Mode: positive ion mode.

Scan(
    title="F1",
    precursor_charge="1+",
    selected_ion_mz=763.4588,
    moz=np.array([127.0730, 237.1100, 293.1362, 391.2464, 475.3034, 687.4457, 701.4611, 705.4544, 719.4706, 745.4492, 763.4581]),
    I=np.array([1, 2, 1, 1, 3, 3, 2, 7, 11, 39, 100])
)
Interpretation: Tentative composition C40H68NaO12+. This ion alone may not settle the call. tR 825 s.
Peak formulas, by exact mass: m/z 763.4581 precursor; m/z 745.4492 C40H66NaO11+ (loss of H2O); m/z 719.4706 C39H68NaO10+ (loss of CO2); m/z 705.4544 C38H66NaO10+ (loss of C2H2O2); m/z 701.4611 C39H66NaO9+ (loss of CH2O3); m/z 475.3034 C26H44NaO6+; m/z 237.1100 C11H18NaO4+

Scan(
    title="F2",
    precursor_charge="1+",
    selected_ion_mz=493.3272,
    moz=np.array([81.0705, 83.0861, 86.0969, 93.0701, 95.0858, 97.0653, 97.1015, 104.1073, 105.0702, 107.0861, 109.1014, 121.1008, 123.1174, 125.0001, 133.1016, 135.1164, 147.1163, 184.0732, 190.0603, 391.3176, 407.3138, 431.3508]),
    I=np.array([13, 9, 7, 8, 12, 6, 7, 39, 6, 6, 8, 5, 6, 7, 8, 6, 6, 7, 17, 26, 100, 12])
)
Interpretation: Formula candidates: C27H45N2O6+ (82% of fragment height). If C27H45N2O6+: fragments: 147.1163 C11H15+, 135.1164 C10H15+, 133.1016 C10H13+, 123.1174 C9H15+, 121.1008 C9H13+, 109.1014 C8H13+, 107.0861 C8H11+, 105.0702 C8H9+, 104.1073 C5H14NO+, 97.1015 C7H13+, 97.0653 C6H9O+, 95.0858 C7H11+, 93.0701 C7H9+, 86.0969 C5H12N+, 83.0861 C6H11+, 81.0705 C6H9+. tR 829 s.

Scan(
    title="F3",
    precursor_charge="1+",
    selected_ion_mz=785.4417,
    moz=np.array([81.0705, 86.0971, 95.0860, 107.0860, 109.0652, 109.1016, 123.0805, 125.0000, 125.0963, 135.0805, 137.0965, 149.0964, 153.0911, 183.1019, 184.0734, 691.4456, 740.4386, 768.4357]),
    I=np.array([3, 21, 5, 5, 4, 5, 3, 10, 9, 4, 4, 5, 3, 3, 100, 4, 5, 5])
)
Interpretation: By mass alone: 149.0964 C10H13O+, 125.0963 C8H13O+, 107.0860 C8H11+, 86.0971 C5H12N+. tR 832 s.

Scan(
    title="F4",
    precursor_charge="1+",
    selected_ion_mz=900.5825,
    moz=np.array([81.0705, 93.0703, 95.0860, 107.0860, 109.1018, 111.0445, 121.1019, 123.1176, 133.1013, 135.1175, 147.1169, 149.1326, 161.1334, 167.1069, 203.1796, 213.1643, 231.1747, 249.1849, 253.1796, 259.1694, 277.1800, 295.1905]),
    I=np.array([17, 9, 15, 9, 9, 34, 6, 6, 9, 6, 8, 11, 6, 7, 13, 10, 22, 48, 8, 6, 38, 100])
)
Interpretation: Tentative composition C51H82NO12+. tR 841 s.
Peak formulas, by exact mass: m/z 295.1905 C17H27O4+; m/z 277.1800 C17H25O3+; m/z 259.1694 C17H23O2+; m/z 253.1796 C15H25O3+; m/z 249.1849 C16H25O2+; m/z 231.1747 C16H23O+; m/z 213.1643 C16H21+; m/z 203.1796 C15H23+; m/z 167.1069 C10H15O2+; m/z 161.1334 C12H17+; m/z 149.1326 C11H17+; m/z 147.1169 C11H15+; m/z 135.1175 C10H15+; m/z 133.1013 C10H13+; m/z 123.1176 C9H15+; m/z 121.1019 C9H13+; m/z 111.0445 C6H7O2+; m/z 109.1018 C8H13+; m/z 107.0860 C8H11+; m/z 95.0860 C7H11+; m/z 93.0703 C7H9+; m/z 81.0705 C6H9+

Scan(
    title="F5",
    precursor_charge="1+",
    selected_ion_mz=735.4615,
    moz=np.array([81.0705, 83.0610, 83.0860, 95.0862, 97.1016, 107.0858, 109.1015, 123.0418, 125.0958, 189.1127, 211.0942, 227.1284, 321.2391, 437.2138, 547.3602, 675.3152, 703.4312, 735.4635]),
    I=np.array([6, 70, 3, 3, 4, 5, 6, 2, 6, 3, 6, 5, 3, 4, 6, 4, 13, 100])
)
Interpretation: By mass alone: 109.1015 C8H13+, 107.0858 C8H11+, 97.1016 C7H13+, 83.0610 C4H7N2+, 81.0705 C6H9+. tR 847 s.

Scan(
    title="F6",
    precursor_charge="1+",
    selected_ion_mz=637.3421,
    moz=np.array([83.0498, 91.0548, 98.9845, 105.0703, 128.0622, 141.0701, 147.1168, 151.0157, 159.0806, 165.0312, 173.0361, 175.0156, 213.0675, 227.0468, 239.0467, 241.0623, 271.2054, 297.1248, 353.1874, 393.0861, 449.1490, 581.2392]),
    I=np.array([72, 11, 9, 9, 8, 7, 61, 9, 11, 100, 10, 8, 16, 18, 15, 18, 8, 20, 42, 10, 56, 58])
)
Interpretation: By mass alone: 147.1168 C11H15+, 141.0701 C11H9+, 105.0703 C8H9+, 91.0548 C7H7+, 83.0498 C5H7O+. tR 848 s.

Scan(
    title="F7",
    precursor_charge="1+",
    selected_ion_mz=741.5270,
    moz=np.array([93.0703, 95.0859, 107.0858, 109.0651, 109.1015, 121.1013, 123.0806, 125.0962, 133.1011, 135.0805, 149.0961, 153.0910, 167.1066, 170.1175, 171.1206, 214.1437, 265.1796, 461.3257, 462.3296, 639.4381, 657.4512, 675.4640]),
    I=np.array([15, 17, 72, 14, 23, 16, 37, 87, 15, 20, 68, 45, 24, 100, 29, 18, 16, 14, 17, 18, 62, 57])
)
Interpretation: Tentative composition C40H73N2O10+. tR 848 s.
Peak formulas, by exact mass: m/z 639.4381 C38H59N2O6+ (loss of C2H14O4); m/z 461.3257 C28H45O5+; m/z 265.1796 C16H25O3+; m/z 214.1437 C11H20NO3+; m/z 170.1175 C9H16NO2+; m/z 167.1066 C10H15O2+; m/z 153.0910 C9H13O2+; m/z 149.0961 C10H13O+; m/z 135.0805 C9H11O+; m/z 133.1011 C10H13+; m/z 125.0962 C8H13O+; m/z 123.0806 C8H11O+; m/z 121.1013 C9H13+; m/z 109.1015 C8H13+; m/z 109.0651 C7H9O+; m/z 107.0858 C8H11+; m/z 95.0859 C7H11+; m/z 93.0703 C7H9+

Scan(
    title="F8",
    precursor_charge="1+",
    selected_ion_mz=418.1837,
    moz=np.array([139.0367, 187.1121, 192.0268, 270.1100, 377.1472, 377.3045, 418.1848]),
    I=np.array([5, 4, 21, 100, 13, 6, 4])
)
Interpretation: C20H29NNaO7+; most likely C20H29NO7 as [M+Na]+. No structure assigned. tR 848 s.
Peak formulas, by exact mass: m/z 418.1848 precursor; m/z 270.1100 C14H17NNaO3+ (loss of C6H12O4); m/z 192.0268 C7H7NNaO4+; m/z 139.0367 C5H8NaO3+

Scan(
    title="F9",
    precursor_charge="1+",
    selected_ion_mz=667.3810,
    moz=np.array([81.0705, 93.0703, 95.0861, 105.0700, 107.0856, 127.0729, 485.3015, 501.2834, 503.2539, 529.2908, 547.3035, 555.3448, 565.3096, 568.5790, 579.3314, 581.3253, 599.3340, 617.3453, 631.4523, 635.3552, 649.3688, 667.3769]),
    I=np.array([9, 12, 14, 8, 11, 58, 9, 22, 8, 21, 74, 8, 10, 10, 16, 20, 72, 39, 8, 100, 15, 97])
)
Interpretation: Precursor loses CH4O to 635.3552. By mass alone: 107.0856 C8H11+, 105.0700 C8H9+, 95.0861 C7H11+, 93.0703 C7H9+, 81.0705 C6H9+. tR 849 s.

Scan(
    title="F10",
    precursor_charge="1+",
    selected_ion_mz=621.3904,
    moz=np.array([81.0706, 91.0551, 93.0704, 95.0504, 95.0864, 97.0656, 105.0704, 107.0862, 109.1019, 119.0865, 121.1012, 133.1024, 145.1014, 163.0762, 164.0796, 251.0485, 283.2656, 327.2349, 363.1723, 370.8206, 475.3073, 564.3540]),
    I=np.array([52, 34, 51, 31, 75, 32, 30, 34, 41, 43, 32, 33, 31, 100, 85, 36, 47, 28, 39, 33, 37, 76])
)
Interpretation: By mass alone: 145.1014 C11H13+, 121.1012 C9H13+, 109.1019 C8H13+, 107.0862 C8H11+, 105.0704 C8H9+, 97.0656 C6H9O+, 93.0704 C7H9+. tR 853 s.

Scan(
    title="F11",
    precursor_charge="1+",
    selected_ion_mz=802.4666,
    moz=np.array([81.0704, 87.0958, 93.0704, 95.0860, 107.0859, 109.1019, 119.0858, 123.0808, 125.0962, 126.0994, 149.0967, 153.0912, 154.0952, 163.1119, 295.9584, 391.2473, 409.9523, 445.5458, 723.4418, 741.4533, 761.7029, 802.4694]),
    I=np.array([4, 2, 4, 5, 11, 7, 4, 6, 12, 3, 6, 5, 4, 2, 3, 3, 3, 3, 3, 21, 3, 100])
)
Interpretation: By mass alone: 163.1119 C11H15O+, 149.0967 C10H13O+, 125.0962 C8H13O+, 123.0808 C8H11O+, 119.0858 C9H11+, 109.1019 C8H13+, 107.0859 C8H11+, 95.0860 C7H11+, 93.0704 C7H9+, 81.0704 C6H9+. tR 855 s.

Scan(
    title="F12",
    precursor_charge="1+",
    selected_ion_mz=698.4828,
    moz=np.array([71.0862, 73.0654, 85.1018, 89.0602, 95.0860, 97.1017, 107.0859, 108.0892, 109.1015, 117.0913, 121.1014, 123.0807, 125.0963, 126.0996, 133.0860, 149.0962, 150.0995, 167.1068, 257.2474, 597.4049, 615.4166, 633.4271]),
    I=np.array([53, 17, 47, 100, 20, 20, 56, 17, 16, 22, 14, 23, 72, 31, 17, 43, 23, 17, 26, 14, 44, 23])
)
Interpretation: C38H68NO10+; most likely C38H64O10 as [M+NH4]+. No structure assigned. tR 856 s.
Peak formulas, by exact mass: m/z 597.4049 C36H55NO6+•; m/z 257.2474 C16H33O2+; m/z 167.1068 C10H15O2+; m/z 149.0962 C10H13O+; m/z 125.0963 C8H13O+; m/z 123.0807 C8H11O+; m/z 121.1014 C9H13+; m/z 117.0913 C6H13O2+; m/z 109.1015 C8H13+; m/z 107.0859 C8H11+; m/z 97.1017 C7H13+; m/z 95.0860 C7H11+; m/z 85.1018 C6H13+; m/z 73.0654 C4H9O+; m/z 71.0862 C5H11+

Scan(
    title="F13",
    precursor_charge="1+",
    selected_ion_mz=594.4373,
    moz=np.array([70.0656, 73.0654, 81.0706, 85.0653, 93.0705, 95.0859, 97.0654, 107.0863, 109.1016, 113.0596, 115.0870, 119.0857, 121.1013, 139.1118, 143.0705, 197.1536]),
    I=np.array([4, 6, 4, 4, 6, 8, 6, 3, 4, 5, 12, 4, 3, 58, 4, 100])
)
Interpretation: Formula candidates: C34H60NO7+ (91% of fragment height). If C34H60NO7+: fragments: 197.1536 C12H21O2+, 139.1118 C9H15O+, 113.0596 C6H9O2+, 97.0654 C6H9O+, 95.0859 C7H11+, 93.0705 C7H9+, 85.0653 C5H9O+, 73.0654 C4H9O+, 70.0656 C4H8N+. tR 864 s.

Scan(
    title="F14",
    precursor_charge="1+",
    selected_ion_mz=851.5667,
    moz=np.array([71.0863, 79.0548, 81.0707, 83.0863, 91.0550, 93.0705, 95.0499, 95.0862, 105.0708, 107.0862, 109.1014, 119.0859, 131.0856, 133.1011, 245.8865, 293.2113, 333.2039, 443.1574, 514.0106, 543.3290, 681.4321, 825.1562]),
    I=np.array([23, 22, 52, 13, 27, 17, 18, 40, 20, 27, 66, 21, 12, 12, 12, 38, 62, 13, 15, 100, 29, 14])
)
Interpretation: By mass alone: 133.1011 C10H13+, 131.0856 C10H11+, 119.0859 C9H11+, 109.1014 C8H13+, 107.0862 C8H11+, 95.0862 C7H11+, 93.0705 C7H9+, 91.0550 C7H7+, 79.0548 C6H7+. Often a marker: 91.0550 (benzyl or tropylium); isomers are possible. tR 866 s.

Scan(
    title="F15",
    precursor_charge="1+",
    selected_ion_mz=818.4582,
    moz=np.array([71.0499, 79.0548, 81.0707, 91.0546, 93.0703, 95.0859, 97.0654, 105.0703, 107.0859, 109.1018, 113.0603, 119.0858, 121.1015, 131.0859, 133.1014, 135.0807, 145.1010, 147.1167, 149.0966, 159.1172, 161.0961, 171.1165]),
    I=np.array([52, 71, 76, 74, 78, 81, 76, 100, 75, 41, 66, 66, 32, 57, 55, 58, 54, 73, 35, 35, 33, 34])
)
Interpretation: By mass alone: 159.1172 C12H15+, 149.0966 C10H13O+, 147.1167 C11H15+, 145.1010 C11H13+, 135.0807 C9H11O+, 133.1014 C10H13+, 131.0859 C10H11+, 121.1015 C9H13+, 119.0858 C9H11+, 113.0603 C6H9O2+, 109.1018 C8H13+, 107.0859 C8H11+, 105.0703 C8H9+, 97.0654 C6H9O+, 95.0859 C7H11+, 93.0703 C7H9+, 91.0546 C7H7+, 79.0548 C6H7+. Often a marker: 91.0546 (benzyl or tropylium); isomers are possible. tR 867 s.

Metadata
Study organism: Streptomyces
Acquired on: Q Exactive
Extract: methanol
Project: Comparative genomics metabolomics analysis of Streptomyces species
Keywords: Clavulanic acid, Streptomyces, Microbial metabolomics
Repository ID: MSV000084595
